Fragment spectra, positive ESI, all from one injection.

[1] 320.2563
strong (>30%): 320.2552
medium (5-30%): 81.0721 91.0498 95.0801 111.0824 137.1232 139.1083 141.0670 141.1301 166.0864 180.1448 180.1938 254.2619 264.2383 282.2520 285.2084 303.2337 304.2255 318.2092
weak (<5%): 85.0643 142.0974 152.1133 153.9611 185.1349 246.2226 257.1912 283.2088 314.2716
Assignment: Not annotated. Elutes at 5.7 min.

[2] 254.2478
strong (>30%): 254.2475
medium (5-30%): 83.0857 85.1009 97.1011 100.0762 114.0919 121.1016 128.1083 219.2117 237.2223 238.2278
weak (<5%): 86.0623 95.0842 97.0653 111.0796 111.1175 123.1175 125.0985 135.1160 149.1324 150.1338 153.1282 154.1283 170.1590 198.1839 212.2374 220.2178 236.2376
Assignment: The ion is C16H32NO+. Elutes at 6.6 min.

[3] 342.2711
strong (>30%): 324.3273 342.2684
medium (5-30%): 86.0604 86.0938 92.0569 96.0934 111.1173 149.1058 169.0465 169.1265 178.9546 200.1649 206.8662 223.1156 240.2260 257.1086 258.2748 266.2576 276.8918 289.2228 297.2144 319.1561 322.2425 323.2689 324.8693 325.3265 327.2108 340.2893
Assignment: By mass alone: 111.1173 C8H15+, 86.0604 C4H8NO+. Elutes at 6.7 min.

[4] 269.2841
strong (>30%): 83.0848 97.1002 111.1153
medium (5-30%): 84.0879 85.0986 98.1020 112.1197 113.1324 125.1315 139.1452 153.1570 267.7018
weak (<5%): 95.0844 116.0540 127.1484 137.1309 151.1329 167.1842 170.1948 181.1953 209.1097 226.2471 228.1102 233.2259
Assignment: By mass alone: 125.1315 C9H17+, 113.1324 C8H17+, 97.1002 C7H13+, 83.0848 C6H11+. Elutes at 6.8 min.

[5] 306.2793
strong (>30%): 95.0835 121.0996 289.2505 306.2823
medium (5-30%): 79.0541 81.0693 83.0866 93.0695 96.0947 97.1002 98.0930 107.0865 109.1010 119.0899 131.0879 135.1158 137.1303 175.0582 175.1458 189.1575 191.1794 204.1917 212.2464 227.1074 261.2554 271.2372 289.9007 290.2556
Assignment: By mass alone: 135.1158 C10H15+, 109.1010 C8H13+, 97.1002 C7H13+, 93.0695 C7H9+, 81.0693 C6H9+, 79.0541 C6H7+. Elutes at 7.1 min.

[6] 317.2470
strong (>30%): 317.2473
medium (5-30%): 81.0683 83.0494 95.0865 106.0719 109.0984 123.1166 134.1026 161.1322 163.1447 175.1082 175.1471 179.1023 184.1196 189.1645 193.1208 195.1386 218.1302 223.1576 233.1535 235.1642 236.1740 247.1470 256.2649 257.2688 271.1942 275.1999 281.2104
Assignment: The ion is C21H33O2+. Elutes at 7.2 min.

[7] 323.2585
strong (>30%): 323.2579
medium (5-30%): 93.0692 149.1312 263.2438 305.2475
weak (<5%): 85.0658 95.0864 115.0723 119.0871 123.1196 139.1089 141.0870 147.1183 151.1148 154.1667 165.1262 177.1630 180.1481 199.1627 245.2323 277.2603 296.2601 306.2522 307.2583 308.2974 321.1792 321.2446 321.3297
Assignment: The ion is C20H35O3+. Elutes at 7.4 min.

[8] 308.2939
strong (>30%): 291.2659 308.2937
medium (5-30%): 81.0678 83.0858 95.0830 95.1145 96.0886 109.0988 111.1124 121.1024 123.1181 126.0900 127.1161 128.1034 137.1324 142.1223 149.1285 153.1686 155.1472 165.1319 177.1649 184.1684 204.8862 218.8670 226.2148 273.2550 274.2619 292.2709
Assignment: Probably FA 20:2 amide, C20H37NO, as [M+H]+. Elutes at 7.4 min.

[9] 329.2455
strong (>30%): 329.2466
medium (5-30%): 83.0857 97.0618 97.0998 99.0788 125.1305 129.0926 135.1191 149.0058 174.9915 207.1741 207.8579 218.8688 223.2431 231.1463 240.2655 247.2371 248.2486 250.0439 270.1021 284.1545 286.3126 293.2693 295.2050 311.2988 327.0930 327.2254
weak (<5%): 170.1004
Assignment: Losses from the precursor: HCl to 293.2693. By mass alone: 97.0998 C7H13+, 83.0857 C6H11+. Elutes at 7.7 min.

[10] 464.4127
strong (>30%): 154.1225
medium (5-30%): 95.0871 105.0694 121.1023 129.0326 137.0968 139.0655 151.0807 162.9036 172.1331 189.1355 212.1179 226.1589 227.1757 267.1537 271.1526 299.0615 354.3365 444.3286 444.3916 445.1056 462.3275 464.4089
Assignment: By mass alone: 172.1331 C9H18NO2+, 154.1225 C9H16NO+, 105.0694 C8H9+. Elutes at 8.5 min.

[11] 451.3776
strong (>30%): 81.0689 [C6H9+] 109.1009 [C8H13+] 279.2315 [C18H31O2+] 280.2356
medium (5-30%): 82.0718 95.0836 109.0512 110.1056 115.0756 [C6H11O2+] 123.1140 133.1107 135.1216 137.1316 [C10H17+] 138.1327 148.0846 149.0968 151.1081 151.1468 [C11H19+] 155.1414 167.1035 177.1609 187.1417 195.1328 209.1527 [C13H21O2+] 223.1649 243.2079 261.2171 449.4487
Assignment: Best ion formula, uncertain: C28H51O4+. Elutes at 8.6 min.

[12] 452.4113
strong (>30%): 81.0694 [C6H9+] 123.1161 [C9H15+] 263.2383 279.2299 [C18H31O2+] 280.2637 [C18H34NO+]
medium (5-30%): 85.0985 95.0835 109.0972 121.0990 135.1159 [C10H15+] 135.8559 137.8455 139.1470 [C10H19+] 149.1342 151.1407 154.1202 155.1272 170.1530 [C10H20NO+] 173.1202 [C12H15N+•] 187.0351 196.1648 210.0050 221.2267 [C16H29+] 245.2253 [C18H29+] 264.2400 281.2723 282.2460 282.2733
Assignment: Best ion formula, uncertain: C28H54NO3+. A better scan would help confirm this. Elutes at 8.6 min.

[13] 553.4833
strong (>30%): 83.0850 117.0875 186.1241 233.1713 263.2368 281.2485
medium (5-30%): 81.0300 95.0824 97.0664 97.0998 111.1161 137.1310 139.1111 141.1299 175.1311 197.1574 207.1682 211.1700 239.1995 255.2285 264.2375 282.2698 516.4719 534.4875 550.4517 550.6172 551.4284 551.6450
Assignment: By mass alone: 111.1161 C8H15+, 83.0850 C6H11+. Elutes at 8.8 min.

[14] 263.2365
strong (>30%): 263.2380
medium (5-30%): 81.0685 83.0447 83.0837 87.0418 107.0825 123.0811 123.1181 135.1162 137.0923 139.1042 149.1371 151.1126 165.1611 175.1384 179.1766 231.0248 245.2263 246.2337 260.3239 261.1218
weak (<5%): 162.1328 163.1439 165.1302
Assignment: Losses from the precursor: H2O to 245.2263. By mass alone: 135.1162 C10H15+. Elutes at 8.9 min.

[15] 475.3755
strong (>30%): 98.9831 475.3738 [precursor]
medium (5-30%): 116.9952 267.1786 303.2353 365.1650 435.3549
weak (<5%): 147.1152 153.0040 162.9036 169.1235 182.1252 194.1648 195.1364 [C12H19O2+] 243.1824 251.0439 253.0478 268.1724 347.3366 366.1501 398.6642 420.2419 436.3680 439.2364 447.3599 472.2131 473.2625 473.2977
Assignment: C28H52NaO4+; most likely C28H52O4 as [M+Na]+. No structure assigned. Another ion of the same compound would help confirm this. Elutes at 8.9 min.

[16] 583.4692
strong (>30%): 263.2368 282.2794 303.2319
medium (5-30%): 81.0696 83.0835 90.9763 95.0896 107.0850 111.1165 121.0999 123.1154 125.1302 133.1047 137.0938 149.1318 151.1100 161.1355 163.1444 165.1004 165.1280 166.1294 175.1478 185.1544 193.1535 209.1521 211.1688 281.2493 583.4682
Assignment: Best ion formula, uncertain: C38H63O4+. A better scan would help confirm this. Elutes at 9.4 min.

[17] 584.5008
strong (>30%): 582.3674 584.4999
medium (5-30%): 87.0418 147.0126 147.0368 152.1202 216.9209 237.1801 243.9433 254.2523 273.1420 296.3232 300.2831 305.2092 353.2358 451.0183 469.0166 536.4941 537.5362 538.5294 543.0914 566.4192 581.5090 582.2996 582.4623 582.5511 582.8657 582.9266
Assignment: Best ion formula, uncertain: C36H67NNaO3+. Another ion of the same compound would help confirm this. Much of the strong signal is not assigned to this ion. Elutes at 10.1 min.

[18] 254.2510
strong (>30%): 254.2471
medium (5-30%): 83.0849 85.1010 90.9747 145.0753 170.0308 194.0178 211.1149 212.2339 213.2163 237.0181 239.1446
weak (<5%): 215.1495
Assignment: Not annotated. Elutes at 10.2 min.

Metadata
Sample origin: Homo sapiens
Mass spectrometer: maXis impact HD
Sample: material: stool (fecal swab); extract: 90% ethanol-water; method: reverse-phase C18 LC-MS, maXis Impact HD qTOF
Project: American Gut Phase 1 - Metabolomics
